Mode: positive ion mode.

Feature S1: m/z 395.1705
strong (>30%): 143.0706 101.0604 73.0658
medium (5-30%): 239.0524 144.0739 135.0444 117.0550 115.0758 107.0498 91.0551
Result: Candidate ion formulas, none certain: C20H27O8+ (score 0.59, explains 84%); C21H23N4O4+ (score 0.18, explains 84%). The first would be C20H26O8 as [M+H]+. Assuming C20H27O8+: fragments: 135.0444 C8H7O2+, 117.0550 C5H9O3+, 115.0758 C6H11O2+, 107.0498 C7H7O+, 101.0604 C5H9O2+, 91.0551 C7H7+, 73.0658 C4H9O+. tR 7.5 min.

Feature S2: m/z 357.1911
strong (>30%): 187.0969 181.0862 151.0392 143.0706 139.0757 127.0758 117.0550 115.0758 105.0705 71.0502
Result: Fragments with one fitting formula: 127.0758 C7H11O2+, 117.0550 C5H9O3+, 115.0758 C6H11O2+, 105.0705 C8H9+. tR 7.2 min.

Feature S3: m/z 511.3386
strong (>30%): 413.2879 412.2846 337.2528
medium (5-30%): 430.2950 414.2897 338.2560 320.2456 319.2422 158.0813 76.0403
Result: Ion formula probably C27H47N2O7+. Confidence 0.59. tR 7.5 min.
Peak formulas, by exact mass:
  430.2950 C26H40NO4+
  412.2846 C26H38NO3+
  337.2528 C24H33O+
  320.2456 C16H34NO5+
  319.2422 C24H31+
  158.0813 C7H12NO3+
  76.0403 C2H6NO2+

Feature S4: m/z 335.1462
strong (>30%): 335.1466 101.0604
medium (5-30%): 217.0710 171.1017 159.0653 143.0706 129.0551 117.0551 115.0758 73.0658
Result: Ion formula probably C16H24NaO6+. Another ion of the same compound would help confirm this. Confidence 0.84. tR 7.4 min.
Peak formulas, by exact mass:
  335.1466 precursor
  217.0710 C9H13O6+
  171.1017 C9H15O3+
  159.0653 C7H11O4+
  129.0551 C6H9O3+
  117.0551 C5H9O3+
  115.0758 C6H11O2+
  101.0604 C5H9O2+
  73.0658 C4H9O+

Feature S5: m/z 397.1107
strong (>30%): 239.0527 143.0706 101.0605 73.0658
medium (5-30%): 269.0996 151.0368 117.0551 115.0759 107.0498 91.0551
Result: Fragments with one fitting formula: 117.0551 C5H9O3+, 115.0759 C6H11O2+, 107.0498 C7H7O+, 101.0605 C5H9O2+, 91.0551 C7H7+. tR 7.4 min.

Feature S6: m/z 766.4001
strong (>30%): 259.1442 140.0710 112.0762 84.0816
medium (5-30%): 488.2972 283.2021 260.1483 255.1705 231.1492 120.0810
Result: Fragments with one fitting formula: 140.0710 C7H10NO2+, 120.0810 C8H10N+, 112.0762 C6H10NO+, 84.0816 C5H10N+. tR 7.3 min.

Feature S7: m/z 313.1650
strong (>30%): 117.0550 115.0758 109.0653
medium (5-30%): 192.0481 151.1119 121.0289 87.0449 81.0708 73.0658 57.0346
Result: Neutral losses: C6H10O5 to 151.1119. Fragments with one fitting formula: 117.0550 C5H9O3+, 115.0758 C6H11O2+, 109.0653 C7H9O+, 87.0449 C4H7O2+, 81.0708 C6H9+. Candidate ion formulas, none certain: C16H25O6+ (score 0.44, explains 79%). tR 7.1 min.

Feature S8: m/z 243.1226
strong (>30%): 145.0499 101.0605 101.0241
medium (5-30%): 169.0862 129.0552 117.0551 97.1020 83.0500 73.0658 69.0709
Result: Fragments with one fitting formula: 129.0552 C6H9O3+, 117.0551 C5H9O3+, 101.0605 C5H9O2+, 101.0241 C4H5O3+, 97.1020 C7H13+, 83.0500 C5H7O+. tR 7.4 min.

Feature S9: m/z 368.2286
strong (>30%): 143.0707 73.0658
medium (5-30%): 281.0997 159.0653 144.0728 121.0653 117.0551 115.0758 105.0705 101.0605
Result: Fragments with one fitting formula: 121.0653 C8H9O+, 117.0551 C5H9O3+, 115.0758 C6H11O2+, 105.0705 C8H9+, 101.0605 C5H9O2+. Candidate ion formulas, none certain: C16H34NO8+ (score 0.16, explains 68%). tR 7.1 min.

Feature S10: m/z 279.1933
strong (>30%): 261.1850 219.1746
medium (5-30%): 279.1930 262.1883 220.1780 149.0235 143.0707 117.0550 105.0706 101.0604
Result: Fragments with one fitting formula: 117.0550 C5H9O3+, 101.0604 C5H9O2+. tR 7.2 min.

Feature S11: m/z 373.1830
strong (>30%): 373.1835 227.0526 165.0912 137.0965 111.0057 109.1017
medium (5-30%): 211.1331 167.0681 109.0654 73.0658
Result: Fragments with one fitting formula: 137.0965 C9H13O+, 109.1017 C8H13+, 109.0654 C7H9O+. Candidate ion formulas, none certain: C16H30NaO8+ (score 0.11, explains 85%). tR 7.2 min.

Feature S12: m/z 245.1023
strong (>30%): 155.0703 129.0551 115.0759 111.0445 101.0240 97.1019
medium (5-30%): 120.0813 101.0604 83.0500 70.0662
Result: Neutral losses: C6H10O5 to 83.0500. Fragments with one fitting formula: 129.0551 C6H9O3+, 120.0813 C8H10N+, 115.0759 C6H11O2+, 111.0445 C6H7O2+, 101.0604 C5H9O2+, 101.0240 C4H5O3+, 97.1019 C7H13+, 83.0500 C5H7O+. tR 7.5 min.

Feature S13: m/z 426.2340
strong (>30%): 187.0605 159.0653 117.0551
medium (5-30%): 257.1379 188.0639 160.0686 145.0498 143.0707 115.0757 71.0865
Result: Fragments with one fitting formula: 117.0551 C5H9O3+, 115.0757 C6H11O2+, 71.0865 C5H11+. tR 7.5 min.

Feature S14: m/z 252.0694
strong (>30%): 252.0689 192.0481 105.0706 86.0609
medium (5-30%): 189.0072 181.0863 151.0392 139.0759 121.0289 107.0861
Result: Neutral losses: C2H4O2 to 192.0481. Fragments with one fitting formula: 107.0861 C8H11+, 105.0706 C8H9+, 86.0609 C4H8NO+. Candidate ion formulas, none certain: C12H14NO3S+ (score 0.38, explains 80%). tR 7.2 min.

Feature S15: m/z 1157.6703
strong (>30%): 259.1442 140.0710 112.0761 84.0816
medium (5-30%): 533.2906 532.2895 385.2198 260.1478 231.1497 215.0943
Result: Fragments with one fitting formula: 140.0710 C7H10NO2+, 112.0761 C6H10NO+, 84.0816 C5H10N+. tR 7.3 min.

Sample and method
Organism: Fusarium fujikuroi
Instrument: Q Exactive
Treatment: unconditioned medium control
Medium: high-nitrogen ICI medium (60 mM NH4NO3)
Material: culture extract
Project: Fusarium
